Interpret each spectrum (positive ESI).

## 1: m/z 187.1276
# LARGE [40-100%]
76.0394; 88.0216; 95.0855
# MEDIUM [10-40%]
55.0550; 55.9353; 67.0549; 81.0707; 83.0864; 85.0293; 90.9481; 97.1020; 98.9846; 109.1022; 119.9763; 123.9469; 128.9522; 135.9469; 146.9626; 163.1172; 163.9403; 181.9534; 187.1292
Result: Tentative composition C9H19N2S+. This spectrum alone may not be enough to confirm it. RT 171 s.

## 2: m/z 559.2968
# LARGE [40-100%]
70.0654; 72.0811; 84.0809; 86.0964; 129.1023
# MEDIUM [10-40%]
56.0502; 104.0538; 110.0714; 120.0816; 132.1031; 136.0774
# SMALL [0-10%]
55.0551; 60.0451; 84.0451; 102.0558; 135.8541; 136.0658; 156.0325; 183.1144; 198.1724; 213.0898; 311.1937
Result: Fragments with one fitting formula: 132.1031 C6H14NO2+, 120.0816 C8H10N+, 86.0964 C5H12N+, 84.0809 C5H10N+, 84.0451 C4H6NO+, 72.0811 C4H10N+, 70.0654 C4H8N+, 60.0451 C2H6NO+, 56.0502 C3H6N+. Possible markers: 86.0964 (leucine or isoleucine immonium), 84.0809 (lysine or pipecolate immonium), 70.0654 (proline immonium). RT 177 s.

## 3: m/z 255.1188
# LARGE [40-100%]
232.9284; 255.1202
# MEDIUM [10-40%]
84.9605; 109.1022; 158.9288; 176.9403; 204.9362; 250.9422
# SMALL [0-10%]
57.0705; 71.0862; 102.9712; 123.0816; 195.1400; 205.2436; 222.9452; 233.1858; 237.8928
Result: Reads as inorganic or metal-containing ion. Estimated probability 0.80. RT 180 s.

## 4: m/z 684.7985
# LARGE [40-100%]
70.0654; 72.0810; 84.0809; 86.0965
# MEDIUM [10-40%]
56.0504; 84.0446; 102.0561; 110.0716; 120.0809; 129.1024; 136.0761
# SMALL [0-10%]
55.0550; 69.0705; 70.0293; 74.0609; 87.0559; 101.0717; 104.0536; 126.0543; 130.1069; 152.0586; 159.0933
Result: Fragments with one fitting formula: 120.0809 C8H10N+, 102.0561 C4H8NO2+, 101.0717 C4H9N2O+, 87.0559 C3H7N2O+, 86.0965 C5H12N+, 84.0809 C5H10N+, 84.0446 C4H6NO+, 74.0609 C3H8NO+, 72.0810 C4H10N+, 70.0654 C4H8N+, 69.0705 C5H9+, 56.0504 C3H6N+, 55.0550 C4H7+. Possible markers: 120.0809 (phenylalanine immonium), 86.0965 (leucine or isoleucine immonium), 84.0809 (lysine or pipecolate immonium). RT 233 s.

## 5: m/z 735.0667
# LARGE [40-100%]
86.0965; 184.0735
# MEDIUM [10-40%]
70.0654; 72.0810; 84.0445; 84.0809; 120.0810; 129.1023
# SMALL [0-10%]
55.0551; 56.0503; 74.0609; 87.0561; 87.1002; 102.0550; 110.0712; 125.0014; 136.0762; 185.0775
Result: Fragments with one fitting formula: 120.0810 C8H10N+, 102.0550 C4H8NO2+, 86.0965 C5H12N+, 84.0809 C5H10N+, 84.0445 C4H6NO+, 72.0810 C4H10N+, 70.0654 C4H8N+. Possible markers: 84.0809 (lysine or pipecolate immonium), 70.0654 (proline immonium). RT 234 s.

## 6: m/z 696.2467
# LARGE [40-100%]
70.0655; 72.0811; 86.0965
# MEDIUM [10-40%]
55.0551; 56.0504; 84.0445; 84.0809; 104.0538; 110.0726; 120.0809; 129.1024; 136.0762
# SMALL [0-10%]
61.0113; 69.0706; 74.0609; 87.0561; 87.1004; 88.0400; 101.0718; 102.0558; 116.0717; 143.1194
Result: Fragments with one fitting formula: 120.0809 C8H10N+, 102.0558 C4H8NO2+, 101.0718 C4H9N2O+, 87.0561 C3H7N2O+, 86.0965 C5H12N+, 84.0809 C5H10N+, 84.0445 C4H6NO+, 74.0609 C3H8NO+, 72.0811 C4H10N+, 70.0655 C4H8N+, 56.0504 C3H6N+, 55.0551 C4H7+. Possible markers: 120.0809 (phenylalanine immonium), 86.0965 (leucine or isoleucine immonium), 84.0809 (lysine or pipecolate immonium). RT 240 s.

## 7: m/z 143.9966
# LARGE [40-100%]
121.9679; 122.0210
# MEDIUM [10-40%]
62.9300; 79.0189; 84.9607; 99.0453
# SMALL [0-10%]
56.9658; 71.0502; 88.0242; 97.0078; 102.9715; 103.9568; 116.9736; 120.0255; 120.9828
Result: Fragments with one fitting formula: 79.0189 C5H3O+. RT 256 s.

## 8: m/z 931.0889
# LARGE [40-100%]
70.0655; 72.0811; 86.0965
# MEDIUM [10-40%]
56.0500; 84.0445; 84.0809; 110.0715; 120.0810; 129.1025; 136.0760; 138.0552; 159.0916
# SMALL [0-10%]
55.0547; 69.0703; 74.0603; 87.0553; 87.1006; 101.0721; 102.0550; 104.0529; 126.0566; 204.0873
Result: Fragments with one fitting formula: 159.0916 C10H11N2+, 120.0810 C8H10N+, 102.0550 C4H8NO2+, 101.0721 C4H9N2O+, 87.0553 C3H7N2O+, 86.0965 C5H12N+, 84.0809 C5H10N+, 84.0445 C4H6NO+, 74.0603 C3H8NO+, 72.0811 C4H10N+, 70.0655 C4H8N+, 69.0703 C5H9+, 56.0500 C3H6N+, 55.0547 C4H7+. Possible markers: 120.0810 (phenylalanine immonium), 86.0965 (leucine or isoleucine immonium), 84.0809 (lysine or pipecolate immonium). RT 260 s.

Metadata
Sample origin: Mus musculus
Instrument: Q-Exactive
Preparation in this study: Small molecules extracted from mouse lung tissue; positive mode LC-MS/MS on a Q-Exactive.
Genotype: LDLR knockout
Material: lung tissue
Method: positive mode LC-MS/MS, Q-Exactive
Medium: high-fat diet
Project: Mouse Lung Tissue Extract
MassIVE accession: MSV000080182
